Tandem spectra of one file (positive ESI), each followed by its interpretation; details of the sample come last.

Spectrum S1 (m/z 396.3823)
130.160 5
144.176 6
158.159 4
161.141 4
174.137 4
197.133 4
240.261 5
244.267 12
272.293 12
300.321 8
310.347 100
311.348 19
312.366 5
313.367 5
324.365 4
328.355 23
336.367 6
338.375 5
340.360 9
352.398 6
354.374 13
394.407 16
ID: Tentative composition C25H50NO2+. This scan alone may not settle the call. Estimated probability 0.86. Retention time: 584 s.
Fragment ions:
130.160 = C8H20N+
144.176 = C9H22N+
310.347 = C21H44N+
312.366 = C21H46N+
324.365 = C22H46N+
340.360 = C22H46NO+
352.398 = C24H50N+
354.374 = C23H48NO+

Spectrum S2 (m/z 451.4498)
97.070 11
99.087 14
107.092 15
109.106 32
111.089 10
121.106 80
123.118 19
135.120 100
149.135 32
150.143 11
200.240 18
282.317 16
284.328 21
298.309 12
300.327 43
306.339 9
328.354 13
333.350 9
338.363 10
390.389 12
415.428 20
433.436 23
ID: Tentative composition C30H59O2+. Much of the strong signal is not assigned to this ion. Retention time: 576 s.

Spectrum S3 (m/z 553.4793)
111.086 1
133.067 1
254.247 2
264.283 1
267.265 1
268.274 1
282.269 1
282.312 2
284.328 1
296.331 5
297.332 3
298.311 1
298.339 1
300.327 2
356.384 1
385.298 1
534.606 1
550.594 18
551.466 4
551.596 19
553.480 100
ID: Tentative composition C32H66NaO5+. Another ion of the same compound would help confirm this. Retention time: 579 s.

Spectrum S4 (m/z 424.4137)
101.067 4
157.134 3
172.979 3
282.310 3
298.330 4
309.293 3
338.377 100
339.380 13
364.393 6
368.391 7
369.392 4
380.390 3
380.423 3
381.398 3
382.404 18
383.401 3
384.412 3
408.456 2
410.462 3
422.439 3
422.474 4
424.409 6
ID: Ion formula C27H54NO2+; adduct and structure open. This scan alone may not settle the call. Retention time: 621 s.

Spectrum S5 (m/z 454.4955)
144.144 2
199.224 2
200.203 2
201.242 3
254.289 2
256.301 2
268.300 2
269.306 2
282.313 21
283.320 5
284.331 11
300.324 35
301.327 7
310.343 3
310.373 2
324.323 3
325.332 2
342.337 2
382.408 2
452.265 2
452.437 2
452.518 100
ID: Tentative composition C30H64NO+. This scan alone may not settle the call. Much of the strong signal is not assigned to this ion. Retention time: 622 s.

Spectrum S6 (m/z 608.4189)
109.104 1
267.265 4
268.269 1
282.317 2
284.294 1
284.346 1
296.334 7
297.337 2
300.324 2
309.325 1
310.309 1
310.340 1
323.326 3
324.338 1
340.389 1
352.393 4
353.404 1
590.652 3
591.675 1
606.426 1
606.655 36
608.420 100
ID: Tentative composition C36H60NNaO3P+. Another ion of the same compound would help confirm this. Retention time: 582 s.

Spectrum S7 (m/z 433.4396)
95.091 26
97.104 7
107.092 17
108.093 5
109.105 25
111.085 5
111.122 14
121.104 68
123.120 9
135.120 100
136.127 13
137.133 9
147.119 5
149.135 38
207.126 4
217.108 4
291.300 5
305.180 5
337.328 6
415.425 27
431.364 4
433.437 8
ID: Tentative composition C30H57O+. Much of the strong signal is not assigned to this ion. Retention time: 575 s.

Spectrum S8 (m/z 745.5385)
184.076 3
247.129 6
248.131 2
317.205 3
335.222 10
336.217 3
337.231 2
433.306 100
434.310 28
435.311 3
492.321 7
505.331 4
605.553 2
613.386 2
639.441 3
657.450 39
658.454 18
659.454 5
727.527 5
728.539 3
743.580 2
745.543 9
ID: Tentative formulas, best first: C43H73N2O8+ (92% of fragment height). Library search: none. Retention time: 608 s.

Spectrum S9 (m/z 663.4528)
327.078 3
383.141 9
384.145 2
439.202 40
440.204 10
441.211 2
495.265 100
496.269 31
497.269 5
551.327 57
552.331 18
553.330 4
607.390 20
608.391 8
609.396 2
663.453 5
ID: Tentative composition C42H64O4P+. Another ion of the same compound would help confirm this. Retention time: 614 s.

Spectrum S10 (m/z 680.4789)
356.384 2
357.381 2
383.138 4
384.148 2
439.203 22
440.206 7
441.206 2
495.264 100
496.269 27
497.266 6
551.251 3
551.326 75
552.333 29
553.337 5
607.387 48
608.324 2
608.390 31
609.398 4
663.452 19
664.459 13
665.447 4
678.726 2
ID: Tentative composition C42H67NO4P+. This scan alone may not settle the call. Retention time: 617 s.

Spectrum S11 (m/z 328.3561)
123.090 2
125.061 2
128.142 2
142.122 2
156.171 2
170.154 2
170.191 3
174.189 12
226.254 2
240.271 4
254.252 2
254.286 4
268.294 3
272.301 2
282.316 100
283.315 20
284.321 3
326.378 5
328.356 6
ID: C21H46NO+; most likely C21H45NO as [M+H]+. No structure assigned. This scan alone may not settle the call. Estimated probability 0.84. Retention time: 604 s.
Fragment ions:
240.271 = C16H34N+
254.286 = C17H36N+
282.316 = C19H40N+
328.356 = C21H46NO+ (precursor)

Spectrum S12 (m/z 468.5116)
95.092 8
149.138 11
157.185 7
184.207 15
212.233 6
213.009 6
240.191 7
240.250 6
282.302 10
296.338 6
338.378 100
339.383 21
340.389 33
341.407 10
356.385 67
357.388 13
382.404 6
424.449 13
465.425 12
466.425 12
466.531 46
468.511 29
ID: Tentative composition C31H66NO+. Much of the strong signal is not assigned to this ion. Retention time: 593 s.

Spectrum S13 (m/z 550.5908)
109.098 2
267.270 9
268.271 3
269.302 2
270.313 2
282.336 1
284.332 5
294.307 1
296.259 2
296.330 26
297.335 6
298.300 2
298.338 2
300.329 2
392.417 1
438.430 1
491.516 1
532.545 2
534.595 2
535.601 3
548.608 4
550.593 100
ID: Tentative composition C37H76NO+. This scan alone may not settle the call. Retention time: 601 s.

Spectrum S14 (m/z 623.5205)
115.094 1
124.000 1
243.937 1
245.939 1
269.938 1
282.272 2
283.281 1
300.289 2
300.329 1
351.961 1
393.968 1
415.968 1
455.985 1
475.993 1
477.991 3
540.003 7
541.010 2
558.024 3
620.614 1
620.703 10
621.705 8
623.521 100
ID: Reads as inorganic or metal-containing ion. Estimated probability 0.80. Retention time: 626 s.

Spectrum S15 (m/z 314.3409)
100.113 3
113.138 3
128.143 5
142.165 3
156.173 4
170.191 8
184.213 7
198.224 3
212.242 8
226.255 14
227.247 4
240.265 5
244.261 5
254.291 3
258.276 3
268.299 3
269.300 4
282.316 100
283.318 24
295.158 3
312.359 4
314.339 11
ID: Tentative composition C20H44NO+. This scan alone may not settle the call. Estimated probability 0.78. Retention time: 587 s.
Fragment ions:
170.191 = C11H24N+
226.255 = C15H32N+
282.316 = C19H40N+

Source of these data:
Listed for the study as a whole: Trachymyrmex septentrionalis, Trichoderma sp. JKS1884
Instrument: maXis
Material: fungus garden
Extract: dichloromethane:methanol 2:1
Time: day 4
Treatment: Trichoderma sp. JKS1884
Study: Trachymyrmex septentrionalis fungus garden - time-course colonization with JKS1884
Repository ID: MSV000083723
